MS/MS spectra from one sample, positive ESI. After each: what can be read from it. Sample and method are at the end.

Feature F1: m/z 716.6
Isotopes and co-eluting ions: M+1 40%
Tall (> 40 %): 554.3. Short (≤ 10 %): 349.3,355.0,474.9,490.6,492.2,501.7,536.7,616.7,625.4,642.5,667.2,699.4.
Ion formula probably C40H78NO9+. This spectrum alone may not be enough to confirm it. RT = 48.5 min CE 35.

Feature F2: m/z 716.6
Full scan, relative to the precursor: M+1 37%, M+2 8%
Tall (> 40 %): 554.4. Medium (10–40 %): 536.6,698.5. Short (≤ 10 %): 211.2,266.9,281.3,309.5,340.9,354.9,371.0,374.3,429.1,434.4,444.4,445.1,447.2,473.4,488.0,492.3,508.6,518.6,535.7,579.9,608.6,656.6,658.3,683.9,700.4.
Ion formula probably C40H78NO9+. This spectrum alone may not be enough to confirm it. RT = 48.3 min CE 35.

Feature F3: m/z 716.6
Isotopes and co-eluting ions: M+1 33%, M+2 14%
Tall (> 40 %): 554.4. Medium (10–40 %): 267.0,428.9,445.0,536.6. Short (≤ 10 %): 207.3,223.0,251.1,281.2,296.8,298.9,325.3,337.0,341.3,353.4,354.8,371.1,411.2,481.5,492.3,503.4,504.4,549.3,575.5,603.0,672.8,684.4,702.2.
Ion formula probably C40H78NO9+. This spectrum alone may not be enough to confirm it. RT = 48.3 min CE 35.

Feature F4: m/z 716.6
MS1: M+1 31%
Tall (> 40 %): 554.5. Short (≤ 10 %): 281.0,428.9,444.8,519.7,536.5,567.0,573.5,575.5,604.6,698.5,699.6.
Ion formula probably C40H78NO9+. This spectrum alone may not be enough to confirm it. RT = 46.3 min CE 35.

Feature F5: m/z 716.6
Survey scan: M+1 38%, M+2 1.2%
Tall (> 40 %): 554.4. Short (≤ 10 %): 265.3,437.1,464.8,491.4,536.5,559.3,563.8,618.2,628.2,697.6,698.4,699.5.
Ion formula probably C40H78NO9+. This spectrum alone may not be enough to confirm it. RT = 48.6 min CE 35.

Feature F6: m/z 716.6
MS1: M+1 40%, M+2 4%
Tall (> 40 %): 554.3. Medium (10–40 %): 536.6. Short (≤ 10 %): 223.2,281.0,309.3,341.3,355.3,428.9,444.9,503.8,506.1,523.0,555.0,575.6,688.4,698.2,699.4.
Ion formula probably C40H78NO9+. This spectrum alone may not be enough to confirm it. RT = 46.4 min CE 35.

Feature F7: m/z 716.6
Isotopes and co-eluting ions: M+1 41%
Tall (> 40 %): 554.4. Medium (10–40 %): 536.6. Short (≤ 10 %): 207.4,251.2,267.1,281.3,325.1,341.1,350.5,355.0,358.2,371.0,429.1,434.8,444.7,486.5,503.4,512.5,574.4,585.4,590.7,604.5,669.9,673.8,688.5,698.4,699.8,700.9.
Ion formula probably C40H78NO9+. This spectrum alone may not be enough to confirm it. RT = 48.4 min CE 35.

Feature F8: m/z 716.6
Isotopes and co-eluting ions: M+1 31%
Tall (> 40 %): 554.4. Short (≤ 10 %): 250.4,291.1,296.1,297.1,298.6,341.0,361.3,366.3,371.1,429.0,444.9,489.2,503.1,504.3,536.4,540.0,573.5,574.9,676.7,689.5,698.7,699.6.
Ion formula probably C40H78NO9+. This spectrum alone may not be enough to confirm it. RT = 48.4 min CE 35.

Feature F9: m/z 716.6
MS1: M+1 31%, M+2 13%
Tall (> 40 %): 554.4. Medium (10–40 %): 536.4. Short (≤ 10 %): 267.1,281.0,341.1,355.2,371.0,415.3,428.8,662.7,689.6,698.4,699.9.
Ion formula probably C40H78NO9+. This spectrum alone may not be enough to confirm it. RT = 46.5 min CE 35.

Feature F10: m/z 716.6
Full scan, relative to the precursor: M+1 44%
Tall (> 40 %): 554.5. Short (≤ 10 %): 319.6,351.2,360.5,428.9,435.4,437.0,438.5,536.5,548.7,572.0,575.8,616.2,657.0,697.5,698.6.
Ion formula probably C40H78NO9+. This spectrum alone may not be enough to confirm it. RT = 48.8 min CE 35.

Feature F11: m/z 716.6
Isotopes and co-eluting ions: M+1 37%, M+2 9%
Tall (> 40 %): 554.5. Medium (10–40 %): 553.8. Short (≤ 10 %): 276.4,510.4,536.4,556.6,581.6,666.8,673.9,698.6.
Ion formula probably C40H78NO9+. This spectrum alone may not be enough to confirm it. RT = 48.8 min CE 35.

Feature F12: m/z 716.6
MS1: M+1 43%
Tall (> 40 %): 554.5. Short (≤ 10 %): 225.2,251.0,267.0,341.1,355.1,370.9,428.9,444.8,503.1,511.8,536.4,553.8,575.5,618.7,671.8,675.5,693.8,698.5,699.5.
Ion formula probably C40H78NO9+. This spectrum alone may not be enough to confirm it. RT = 46.5 min CE 35.

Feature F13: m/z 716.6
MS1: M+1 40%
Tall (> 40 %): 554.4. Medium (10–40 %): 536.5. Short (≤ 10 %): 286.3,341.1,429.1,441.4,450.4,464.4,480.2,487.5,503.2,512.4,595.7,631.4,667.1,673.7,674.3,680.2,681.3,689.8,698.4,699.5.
Ion formula probably C40H78NO9+. This spectrum alone may not be enough to confirm it. RT = 49.1 min CE 35.

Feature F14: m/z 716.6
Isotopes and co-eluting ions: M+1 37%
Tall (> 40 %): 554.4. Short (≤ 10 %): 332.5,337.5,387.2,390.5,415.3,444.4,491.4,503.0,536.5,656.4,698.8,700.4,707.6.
Ion formula probably C40H78NO9+. This spectrum alone may not be enough to confirm it. RT = 49.2 min CE 35.

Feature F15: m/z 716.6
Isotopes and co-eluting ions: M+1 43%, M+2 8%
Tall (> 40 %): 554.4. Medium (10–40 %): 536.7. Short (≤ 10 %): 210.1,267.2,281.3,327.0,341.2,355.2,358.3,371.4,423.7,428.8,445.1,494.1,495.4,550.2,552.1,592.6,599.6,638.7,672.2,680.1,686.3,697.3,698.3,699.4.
Ion formula probably C40H78NO9+. This spectrum alone may not be enough to confirm it. RT = 48.5 min CE 35.

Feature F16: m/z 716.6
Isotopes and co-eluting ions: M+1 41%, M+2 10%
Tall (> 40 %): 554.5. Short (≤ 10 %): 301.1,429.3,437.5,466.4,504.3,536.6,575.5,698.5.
Ion formula probably C40H78NO9+. This spectrum alone may not be enough to confirm it. RT = 48.7 min CE 35.

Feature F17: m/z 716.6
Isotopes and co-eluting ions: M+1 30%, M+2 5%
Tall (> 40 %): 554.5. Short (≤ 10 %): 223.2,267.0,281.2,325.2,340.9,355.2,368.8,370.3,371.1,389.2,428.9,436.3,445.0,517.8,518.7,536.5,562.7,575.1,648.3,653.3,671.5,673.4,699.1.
Ion formula probably C40H78NO9+. This spectrum alone may not be enough to confirm it. RT = 46.6 min CE 35.

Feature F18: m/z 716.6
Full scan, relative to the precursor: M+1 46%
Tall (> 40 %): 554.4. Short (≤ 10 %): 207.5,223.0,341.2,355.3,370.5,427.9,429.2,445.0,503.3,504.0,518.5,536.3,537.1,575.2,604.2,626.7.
Ion formula probably C40H78NO9+. This spectrum alone may not be enough to confirm it. RT = 46.3 min CE 35.

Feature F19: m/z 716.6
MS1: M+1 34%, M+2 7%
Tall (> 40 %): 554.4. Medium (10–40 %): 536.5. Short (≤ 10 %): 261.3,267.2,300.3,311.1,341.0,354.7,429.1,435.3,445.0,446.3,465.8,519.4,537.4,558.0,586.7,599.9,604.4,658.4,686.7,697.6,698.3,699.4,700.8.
Ion formula probably C40H78NO9+. This spectrum alone may not be enough to confirm it. RT = 48.5 min CE 35.
